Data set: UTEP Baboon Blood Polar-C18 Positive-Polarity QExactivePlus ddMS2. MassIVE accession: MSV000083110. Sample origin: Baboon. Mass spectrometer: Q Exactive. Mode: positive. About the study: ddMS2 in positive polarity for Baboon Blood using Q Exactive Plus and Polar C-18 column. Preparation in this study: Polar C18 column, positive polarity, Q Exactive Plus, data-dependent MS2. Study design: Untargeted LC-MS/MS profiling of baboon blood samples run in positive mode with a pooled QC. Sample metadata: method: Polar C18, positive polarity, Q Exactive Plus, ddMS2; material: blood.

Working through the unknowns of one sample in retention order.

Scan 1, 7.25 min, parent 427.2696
5 to 25% at m/z 57.0338 [C3H5O+]; 59.0495 [C3H7O+]; 81.0700 [C6H9+]; 95.0856 [C7H11+]; 109.1013 [C8H13+]; 121.1012 [C9H13+]; 133.1013 [C10H13+]; 193.1589 [C13H21O+]; 215.1796 [C16H23+]; 233.1901 [C16H25O+ (C7H14O6 lost)]; 251.2007 [C16H27O2+ (C7H12O5 lost)]; 368.2515.
over 25% at m/z 159.0653 [C7H11O4+]; 367.2480 [C21H35O5+ (C2H4O2 lost)].
Call: Ion formula probably C23H39O7+.

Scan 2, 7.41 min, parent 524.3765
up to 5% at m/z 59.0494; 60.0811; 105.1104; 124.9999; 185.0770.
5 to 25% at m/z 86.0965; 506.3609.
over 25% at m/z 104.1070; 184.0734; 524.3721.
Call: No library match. No formula scored well. Fragments with one fitting formula: 104.1070 C5H14NO+, 86.0965 C5H12N+.

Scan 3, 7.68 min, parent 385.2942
5 to 25% at m/z 57.0339 [C3H5O+]; 57.0702 [C4H9+]; 71.0856 [C5H11+]; 81.0700 [C6H9+]; 85.1012 [C6H13+]; 95.0856 [C7H11+]; 99.0442 [C5H7O2+]; 109.1013 [C8H13+]; 111.0441 [C6H7O2+]; 239.2371 [C16H31O+ (C6H10O4 lost)].
over 25% at m/z 69.0336 [C4H5O+]; 83.0492 [C5H7O+]; 129.0547 [C6H9O3+]; 385.2954 [C22H41O5+ (precursor)].
Call: Tentatively Span 40, CCCCCCCCCCCCCCCC(=O)OCC(O)C1OCC(O)C1O or a related isomer (C22H42O6, [M+H-H2O]+). Likely class: Fatty Acyls.
Candidates, with the chance of each: Span 40, CCCCCCCCCCCCCCCC(=O)OCC(O)C1OCC(O)C1O as [M+H-H2O]+, p=63% | CCCCCCCCCCCCCCCC(=O)OC1COC2C(O)COC12 as [M+H]+, p=18% | something else, p=19%

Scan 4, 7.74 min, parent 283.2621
over 25% at m/z 57.0702 [C4H9+]; 69.0700 [C5H9+]; 71.0856 [C5H11+]; 81.0699 [C6H9+]; 83.0855 [C6H11+]; 95.0855 [C7H11+ (C11H24O2 lost)]; 97.1012 [C7H13+ (C11H22O2 lost)]; 109.1012 [C8H13+ (C10H22O2 lost)]; 111.1168 [C8H15+ (C10H20O2 lost)]; 121.1012 [C9H13+ (C9H22O2 lost)]; 135.1168 [C10H15+ (C8H20O2 lost)]; 149.1326 [C11H17+ (C7H18O2 lost)]; 247.2421 [C18H31+ (2 H2O lost)]; 265.2526 [C18H33O+ (H2O lost)].
Call: Composition C18H35O2+; not identified further. Likely class: Fatty Acyls.

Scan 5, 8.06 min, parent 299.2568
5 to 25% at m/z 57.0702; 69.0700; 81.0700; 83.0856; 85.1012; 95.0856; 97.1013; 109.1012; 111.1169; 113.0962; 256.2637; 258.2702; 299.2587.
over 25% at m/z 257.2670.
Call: Composition C18H35O3+; not identified further. Some main peaks are unassigned, so the spectrum may be mixed.

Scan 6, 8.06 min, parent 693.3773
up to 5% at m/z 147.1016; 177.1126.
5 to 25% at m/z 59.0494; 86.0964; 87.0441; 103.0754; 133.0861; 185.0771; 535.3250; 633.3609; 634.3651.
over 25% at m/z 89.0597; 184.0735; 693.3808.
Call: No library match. No formula scored well. Fragments with one fitting formula: 133.0861 C6H13O3+, 103.0754 C5H11O2+, 89.0597 C4H9O2+, 87.0441 C4H7O2+, 86.0964 C5H12N+, 59.0494 C3H7O+.

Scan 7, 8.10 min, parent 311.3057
up to 5% at m/z 57.0702 [C4H9+]; 71.0856 [C5H11+]; 81.0700 [C6H9+]; 83.0855 [C6H11+]; 85.1011 [C6H13+]; 95.0856 [C7H11+]; 117.0547; 159.0653; 187.2254; 230.2306.
5 to 25% at m/z 100.1121 [C6H14N+]; 186.2218 [C12H28N+ (C7H11NO lost)]; 229.2277 [C13H29N2O+ (C6H10 lost)].
over 25% at m/z 311.3058 [C19H39N2O+ (precursor)].
Call: Likely 1-cyclohexyl-3-dodecylurea, CCCCCCCCCCCCNC(=O)NC1CCCCC1 or a close isomer (C19H38N2O, [M+H]+). Likely class: Organic carbonic acids and derivatives.
Candidates for C19H38N2O [M+H]+, with the chance of each: 1-cyclohexyl-3-dodecylurea, CCCCCCCCCCCCNC(=O)NC1CCCCC1, p=78% | something else, p=22%

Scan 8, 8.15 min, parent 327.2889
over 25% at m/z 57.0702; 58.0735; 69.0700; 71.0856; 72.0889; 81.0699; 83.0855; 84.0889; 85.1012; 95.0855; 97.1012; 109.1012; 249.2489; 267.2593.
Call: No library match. No formula scored well. Fragments with one fitting formula: 109.1012 C8H13+, 97.1012 C7H13+, 95.0855 C7H11+, 85.1012 C6H13+, 83.0855 C6H11+, 81.0699 C6H9+, 71.0856 C5H11+, 69.0700 C5H9+, 57.0702 C4H9+.

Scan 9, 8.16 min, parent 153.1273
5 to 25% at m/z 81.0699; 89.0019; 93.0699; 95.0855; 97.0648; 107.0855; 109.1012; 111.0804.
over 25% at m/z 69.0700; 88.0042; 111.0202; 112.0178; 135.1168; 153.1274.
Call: Ion formula probably C10H17O+.

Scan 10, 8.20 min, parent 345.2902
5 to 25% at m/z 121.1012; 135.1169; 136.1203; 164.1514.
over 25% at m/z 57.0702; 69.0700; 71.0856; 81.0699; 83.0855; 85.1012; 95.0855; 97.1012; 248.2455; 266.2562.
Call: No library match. No formula scored well. Fragments with one fitting formula: 135.1169 C10H15+, 121.1012 C9H13+, 97.1012 C7H13+, 95.0855 C7H11+, 85.1012 C6H13+, 83.0855 C6H11+, 81.0699 C6H9+, 71.0856 C5H11+, 69.0700 C5H9+, 57.0702 C4H9+.

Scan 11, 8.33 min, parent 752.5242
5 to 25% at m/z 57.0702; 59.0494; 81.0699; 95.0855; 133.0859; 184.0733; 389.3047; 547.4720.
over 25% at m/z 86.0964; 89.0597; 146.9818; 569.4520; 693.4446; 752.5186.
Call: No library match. No formula scored well. Fragments with one fitting formula: 133.0859 C6H13O3+, 95.0855 C7H11+, 89.0597 C4H9O2+, 86.0964 C5H12N+, 81.0699 C6H9+, 59.0494 C3H7O+, 57.0702 C4H9+.

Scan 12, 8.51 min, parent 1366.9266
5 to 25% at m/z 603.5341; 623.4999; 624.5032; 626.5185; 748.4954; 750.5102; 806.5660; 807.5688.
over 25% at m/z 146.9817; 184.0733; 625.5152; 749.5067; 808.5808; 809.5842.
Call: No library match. No formula scored well.

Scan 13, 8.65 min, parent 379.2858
5 to 25% at m/z 69.0700 [C5H9+]; 83.0855 [C6H11+]; 93.0699 [C7H9+]; 107.0855 [C8H11+]; 117.0546 [C5H9O3+]; 121.1012 [C9H13+]; 123.1168 [C9H15+]; 245.2264 [C18H29+ (C5H10O4 lost)]; 263.2370 [C18H31O+ (C5H8O3 lost)].
over 25% at m/z 67.0544 [C5H7+]; 81.0699 [C6H9+]; 95.0855 [C7H11+]; 109.1012 [C8H13+]; 379.2842 [C23H39O4+ (precursor)].
Call: Ion formula probably C23H39O4+.

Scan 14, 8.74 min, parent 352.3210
over 25% at m/z 57.0702 [C4H9+]; 69.0700 [C5H9+]; 71.0856 [C5H11+]; 81.0699 [C6H9+]; 83.0855 [C6H11+]; 85.1012 [C6H13+]; 95.0855 [C7H11+]; 97.1012 [C7H13+]; 121.1012 [C9H13+]; 135.1168 [C10H15+]; 139.1118 [C9H15O+]; 149.1325 [C11H17+]; 275.2734 [C20H35+ (C2H7NO2 lost)]; 293.2840 [C20H37O+ (C2H5NO lost)].
Call: Ion formula probably C22H42NO2+. This spectrum alone may not be enough to confirm it.

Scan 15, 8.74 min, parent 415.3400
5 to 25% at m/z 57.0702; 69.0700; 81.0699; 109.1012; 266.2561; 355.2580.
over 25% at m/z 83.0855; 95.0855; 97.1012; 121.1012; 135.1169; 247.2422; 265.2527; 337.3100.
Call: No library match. No formula scored well. Fragments with one fitting formula: 135.1169 C10H15+, 121.1012 C9H13+, 109.1012 C8H13+, 97.1012 C7H13+, 95.0855 C7H11+, 83.0855 C6H11+, 81.0699 C6H9+, 69.0700 C5H9+, 57.0702 C4H9+.

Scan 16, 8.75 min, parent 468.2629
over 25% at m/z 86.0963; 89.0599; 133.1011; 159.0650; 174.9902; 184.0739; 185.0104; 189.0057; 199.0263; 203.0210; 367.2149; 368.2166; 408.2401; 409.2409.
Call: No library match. No formula scored well. Fragments with one fitting formula: 133.1011 C10H13+, 89.0599 C4H9O2+, 86.0963 C5H12N+.

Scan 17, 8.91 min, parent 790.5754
up to 5% at m/z 57.0338 [C3H5O+]; 124.9998.
5 to 25% at m/z 57.0702 [C4H9+]; 71.0856 [C5H11+]; 85.1012 [C6H13+]; 146.9817 [C2H5NaO4P+]; 186.0778; 607.5065; 731.4979 [C41H73NaO7P+ (C3H9N lost)]; 732.5015; 790.5711 [C44H82NNaO7P+ (precursor)].
over 25% at m/z 86.0964 [C5H12N+]; 184.0733; 185.0769.
Call: Ion formula probably C44H82NNaO7P+. Likely class: Glycerophospholipids.

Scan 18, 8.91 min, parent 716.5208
5 to 25% at m/z 57.0702 [C4H9+]; 67.0543 [C5H7+]; 69.0700 [C5H9+]; 71.0856 [C5H11+]; 83.0855 [C6H11+]; 85.1011 [C6H13+]; 97.1012 [C7H13+]; 109.1012 [C8H13+]; 123.1168 [C9H15+].
over 25% at m/z 81.0699 [C6H9+]; 95.0855 [C7H11+]; 184.0733 [C5H15NO4P+]; 575.5031 [C37H67O4+ (C2H8NO4P lost)]; 576.5063.
Call: Ion formula probably C39H75NO8P+. Likely class: Glycerophospholipids.

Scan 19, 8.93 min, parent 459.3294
5 to 25% at m/z 57.0338 [C3H5O+]; 69.0700 [C5H9+]; 81.0699 [C6H9+]; 83.0855 [C6H11+]; 95.0855 [C7H11+]; 97.1012 [C7H13+]; 117.0546 [C5H9O3+]; 149.1326 [C11H17+]; 160.0686; 241.1433 [C13H21O4+]; 283.1904 [C16H27O4+ (C9H20O3 lost)]; 382.3034.
over 25% at m/z 159.0652 [C7H11O4+]; 381.2999 [C23H41O4+ (C2H6O3 lost)].
Call: Ion formula probably C25H47O7+.

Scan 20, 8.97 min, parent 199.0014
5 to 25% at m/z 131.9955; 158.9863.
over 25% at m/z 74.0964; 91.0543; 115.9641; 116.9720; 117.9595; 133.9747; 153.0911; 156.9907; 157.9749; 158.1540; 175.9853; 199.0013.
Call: Likely inorganic or metal-containing ion. This scan alone may not settle the call.

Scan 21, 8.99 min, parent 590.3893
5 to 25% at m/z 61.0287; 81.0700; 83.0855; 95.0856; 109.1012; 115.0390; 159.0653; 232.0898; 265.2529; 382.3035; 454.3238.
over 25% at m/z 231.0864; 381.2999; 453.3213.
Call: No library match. No formula scored well. Fragments with one fitting formula: 159.0653 C7H11O4+, 115.0390 C5H7O3+, 109.1012 C8H13+, 95.0856 C7H11+, 83.0855 C6H11+, 81.0700 C6H9+, 61.0287 C2H5O2+.

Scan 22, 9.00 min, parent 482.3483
up to 5% at m/z 69.0700 [C5H9+]; 83.0855 [C6H11+]; 97.1011; 109.1012; 265.2532 [C18H33O+]; 421.2925.
5 to 25% at m/z 57.0339 [C3H5O+]; 81.0699 [C6H9+]; 95.0857 [C7H11+]; 117.0546 [C5H9O3+]; 160.0686; 382.3033.
over 25% at m/z 159.0653 [C7H11O4+]; 381.2998 [C23H41O4+ (C4H7NO2 lost)].
Call: Ion formula probably C27H48NO6+.

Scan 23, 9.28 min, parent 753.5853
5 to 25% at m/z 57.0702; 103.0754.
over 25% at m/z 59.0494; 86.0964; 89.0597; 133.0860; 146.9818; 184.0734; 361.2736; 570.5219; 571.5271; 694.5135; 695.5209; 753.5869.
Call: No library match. No formula scored well. Precursor loses C3H9N to 694.5135. Fragments with one fitting formula: 133.0860 C6H13O3+, 103.0754 C5H11O2+, 89.0597 C4H9O2+, 86.0964 C5H12N+, 59.0494 C3H7O+, 57.0702 C4H9+.

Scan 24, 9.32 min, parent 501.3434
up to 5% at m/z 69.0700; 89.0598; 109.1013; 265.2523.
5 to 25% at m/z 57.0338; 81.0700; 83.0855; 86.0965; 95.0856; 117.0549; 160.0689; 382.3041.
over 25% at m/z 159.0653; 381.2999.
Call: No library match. Candidate ion formulas, none certain: C28H45N4O4+ (87% of fragment height). Fragments with one fitting formula: 159.0653 C7H11O4+, 117.0549 C5H9O3+, 95.0856 C7H11+, 86.0965 C5H12N+, 83.0855 C6H11+, 81.0700 C6H9+, 57.0338 C3H5O+.

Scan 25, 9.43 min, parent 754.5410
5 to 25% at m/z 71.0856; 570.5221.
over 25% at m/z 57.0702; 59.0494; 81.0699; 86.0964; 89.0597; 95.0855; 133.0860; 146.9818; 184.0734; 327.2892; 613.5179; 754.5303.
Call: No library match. No formula scored well. Fragments with one fitting formula: 133.0860 C6H13O3+, 95.0855 C7H11+, 89.0597 C4H9O2+, 86.0964 C5H12N+, 81.0699 C6H9+, 71.0856 C5H11+, 59.0494 C3H7O+, 57.0702 C4H9+.

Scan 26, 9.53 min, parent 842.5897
up to 5% at m/z 73.0285 [C3H5O2+]; 124.9998 [C2H6O4P+]; 783.5259.
5 to 25% at m/z 59.0494 [C3H7O+]; 86.0965 [C5H12N+]; 87.0441 [C4H7O2+]; 101.0598 [C5H9O2+]; 103.0754 [C5H11O2+]; 133.0860; 146.9818; 147.1016 [C7H15O3+]; 185.0770.
over 25% at m/z 89.0597; 184.0734 [C5H15NO4P+].
Call: Likely the lipid PC 38:4;O2 (C46H84NO10P, [M+H]+).

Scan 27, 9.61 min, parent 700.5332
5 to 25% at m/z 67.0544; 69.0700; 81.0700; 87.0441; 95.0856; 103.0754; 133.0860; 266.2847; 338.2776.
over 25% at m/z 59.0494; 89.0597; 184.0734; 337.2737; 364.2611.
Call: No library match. Candidate ion formulas, none certain: C39H74NO9+ (95% of fragment height). Fragments with one fitting formula: 133.0860 C6H13O3+, 103.0754 C5H11O2+, 95.0856 C7H11+, 89.0597 C4H9O2+, 87.0441 C4H7O2+, 81.0700 C6H9+, 69.0700 C5H9+, 67.0544 C5H7+, 59.0494 C3H7O+.

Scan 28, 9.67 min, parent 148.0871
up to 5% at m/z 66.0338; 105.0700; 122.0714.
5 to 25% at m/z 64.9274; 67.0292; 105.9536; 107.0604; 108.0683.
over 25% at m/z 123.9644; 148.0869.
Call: Ion formula probably C8H10N3+.

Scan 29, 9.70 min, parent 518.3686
up to 5% at m/z 57.0338 [C3H5O+]; 95.0856 [C7H11+]; 117.0546; 160.0687.
5 to 25% at m/z 265.2530 [C18H33O+]; 382.3033.
over 25% at m/z 159.0653 [C7H11O4+]; 381.2998 [C23H41O4+ (C4H11NO4 lost)].
Call: Tentatively 2,3-diacetyloxypropyl 9-acetyloxyoctadecanoate, CCCCCCCCCC(CCCCCCCC(=O)OCC(COC(C)=O)OC(C)=O)OC(C)=O or a related isomer (C27H48O8, [M+NH4]+).
Candidates for C27H48O8 [M+NH4]+, with the chance of each: 2,3-diacetyloxypropyl 12-acetyloxyoctadecanoate, CCCCCCC(CCCCCCCCCCC(=O)OCC(COC(C)=O)OC(C)=O)OC(C)=O, p=30% | 1,3-diacetyloxypropan-2-yl 12-acetyloxyoctadecanoate, CCCCCCC(CCCCCCCCCCC(=O)OC(COC(C)=O)COC(C)=O)OC(C)=O, p=7% | CCCCCCCC(CCCCCCCCCC(=O)OCC(COC(C)=O)OC(C)=O)OC(C)=O, p=6% | 2,3-diacetyloxypropyl 9-acetyloxyoctadecanoate, CCCCCCCCCC(CCCCCCCC(=O)OCC(COC(C)=O)OC(C)=O)OC(C)=O, p=4% | 1,3-diacetyloxypropan-2-yl 10-acetyloxyoctadecanoate, CCCCCCCCC(CCCCCCCCC(=O)OC(COC(C)=O)COC(C)=O)OC(C)=O, p=3% | something else, p=50%
